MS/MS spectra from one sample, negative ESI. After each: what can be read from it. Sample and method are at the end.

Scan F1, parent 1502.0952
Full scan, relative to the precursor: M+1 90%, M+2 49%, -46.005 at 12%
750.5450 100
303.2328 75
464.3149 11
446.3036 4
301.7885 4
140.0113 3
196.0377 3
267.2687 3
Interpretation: Tentative composition C86H155N2O14P2-. Another ion of the same compound would help confirm this. Some main peaks are unassigned, so the spectrum may be mixed. Eluted at 6.4 min. Collision energy 40.

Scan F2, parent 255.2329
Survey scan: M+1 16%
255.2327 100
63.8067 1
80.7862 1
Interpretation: Tentative composition C16H31O2-. A better scan would help confirm this. Eluted at 6.3 min. Collision energy 40.

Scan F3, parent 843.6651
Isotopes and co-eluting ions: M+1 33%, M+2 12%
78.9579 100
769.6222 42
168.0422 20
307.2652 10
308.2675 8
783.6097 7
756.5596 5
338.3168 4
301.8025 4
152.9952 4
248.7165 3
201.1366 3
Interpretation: Tentative composition C47H92N2O8P-. Eluted at 6.4 min. Collision energy 40.

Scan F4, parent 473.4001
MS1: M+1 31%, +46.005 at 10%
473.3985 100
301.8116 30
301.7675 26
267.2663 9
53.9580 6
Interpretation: Tentative composition C31H53O3-. A better scan would help confirm this. Eluted at 6.4 min. Collision energy 40.

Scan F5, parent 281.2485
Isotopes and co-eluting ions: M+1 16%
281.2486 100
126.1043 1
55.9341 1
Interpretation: Tentative composition C18H33O2-. A better scan would help confirm this. Eluted at 6.4 min. Collision energy 40.

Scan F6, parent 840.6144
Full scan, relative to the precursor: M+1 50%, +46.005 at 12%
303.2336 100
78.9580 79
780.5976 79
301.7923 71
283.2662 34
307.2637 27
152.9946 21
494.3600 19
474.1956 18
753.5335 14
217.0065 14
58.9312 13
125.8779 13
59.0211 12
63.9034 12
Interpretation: The ion is C47H87NO9P-. A better scan would help confirm this. Eluted at 6.3 min. Collision energy 40.

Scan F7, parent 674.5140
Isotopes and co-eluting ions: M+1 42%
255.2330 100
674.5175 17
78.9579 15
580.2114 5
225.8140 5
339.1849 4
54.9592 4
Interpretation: Tentatively the lipid PE O-32:1 (C37H74NO7P, [M-H]-). Eluted at 6.3 min. Collision energy 40.
Peak formulas, by exact mass: m/z 674.5175 C37H73NO7P- (precursor); m/z 255.2330 C16H31O2-

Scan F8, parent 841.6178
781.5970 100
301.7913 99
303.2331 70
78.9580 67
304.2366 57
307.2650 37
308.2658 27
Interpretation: Tentatively the lipid PC O-38:4 (C46H86NO7P, [M+HCOO]-). What was isolated is the M+1 isotope of that ion. Eluted at 6.3 min. Collision energy 40.

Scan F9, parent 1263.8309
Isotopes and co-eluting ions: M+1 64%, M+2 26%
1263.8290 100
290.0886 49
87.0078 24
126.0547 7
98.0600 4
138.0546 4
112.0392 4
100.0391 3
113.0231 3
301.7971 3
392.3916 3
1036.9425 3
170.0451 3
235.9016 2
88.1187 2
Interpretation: Ion C65H119N2O21-, likely [M-H]- of C65H120N2O21; structure open. Likely class: Sphingolipids. Eluted at 6.3 min. Collision energy 40.
Peak formulas, by exact mass: m/z 1263.8290 C65H119N2O21- (precursor); m/z 290.0886 C11H16NO8-; m/z 170.0451 C7H8NO4-; m/z 87.0078 C3H3O3-
Chance of each structure for C65H120N2O21 [M-H]-: GM3 d18:1/24:0, CCCCCCCCCCCCCC=CC(O)C(COC1OC(CO)C(OC2OC(CO)C(O)C(OC3(C(=O)O)CC(O)C(NC(C)=O)C(C(O)C(O)CO)O3)C2O)C(O)C1O)NC(=O)CCCCCCCCCCCCCCCCCCCCCCC 0.28; GM3 d20:1/22:0, CCCCCCCCCCCCCCCC=CC(O)C(COC1OC(CO)C(OC2OC(CO)C(O)C(OC3(C(=O)O)CC(O)C(NC(C)=O)C(C(O)C(O)CO)O3)C2O)C(O)C1O)NC(=O)CCCCCCCCCCCCCCCCCCCCC 0.10; not listed 0.62

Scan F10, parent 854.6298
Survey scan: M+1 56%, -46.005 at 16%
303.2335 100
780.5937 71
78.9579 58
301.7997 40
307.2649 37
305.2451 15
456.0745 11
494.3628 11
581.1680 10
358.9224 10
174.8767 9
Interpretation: The ion is C48H89NO9P-. Eluted at 6.3 min. Collision energy 40.

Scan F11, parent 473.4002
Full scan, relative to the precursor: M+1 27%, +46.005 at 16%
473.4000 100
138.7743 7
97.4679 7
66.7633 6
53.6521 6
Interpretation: Tentative composition C31H53O3-. A better scan would help confirm this. Eluted at 6.3 min. Collision energy 40.

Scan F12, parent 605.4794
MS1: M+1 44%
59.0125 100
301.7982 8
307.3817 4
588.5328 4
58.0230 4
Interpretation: Tentative composition C37H65O6-. A better scan would help confirm this. Eluted at 6.3 min. Collision energy 40.

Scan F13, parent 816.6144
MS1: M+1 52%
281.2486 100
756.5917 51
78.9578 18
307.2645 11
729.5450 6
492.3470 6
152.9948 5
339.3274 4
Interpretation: Tentative composition C45H87NO9P-. Eluted at 6.3 min. Collision energy 40.
Peak formulas, by exact mass: m/z 756.5917 C43H83NO7P-; m/z 307.2645 C20H35O2-; m/z 281.2486 C18H33O2-; m/z 152.9948 C3H6O5P-

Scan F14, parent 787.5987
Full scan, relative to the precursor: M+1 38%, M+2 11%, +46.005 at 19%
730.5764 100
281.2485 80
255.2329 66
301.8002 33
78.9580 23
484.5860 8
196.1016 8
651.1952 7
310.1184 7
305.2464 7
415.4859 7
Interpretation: Tentatively the lipid SM 36:2;O2 (C41H81N2O6P, [M+CH3COO]-). Eluted at 6.3 min. Collision energy 40.
Peak formulas, by exact mass: m/z 730.5764 C41H81NO7P-; m/z 281.2485 C18H33O2-; m/z 255.2329 C16H31O2-; m/z 78.9580 O3P-

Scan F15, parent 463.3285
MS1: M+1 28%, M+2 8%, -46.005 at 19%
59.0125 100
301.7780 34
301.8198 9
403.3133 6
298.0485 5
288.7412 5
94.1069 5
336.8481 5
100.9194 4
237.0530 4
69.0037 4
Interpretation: Tentative composition C24H47O8-. A better scan would help confirm this. Eluted at 6.4 min. Collision energy 40.

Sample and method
Sample origin: Homo sapiens
MS platform: Thermo Q Exactive HF hybrid Orbitrap
This injection: treatment: mock infection (DMEM only); material: A549 cells; strain: A549; time: 4 days
Study: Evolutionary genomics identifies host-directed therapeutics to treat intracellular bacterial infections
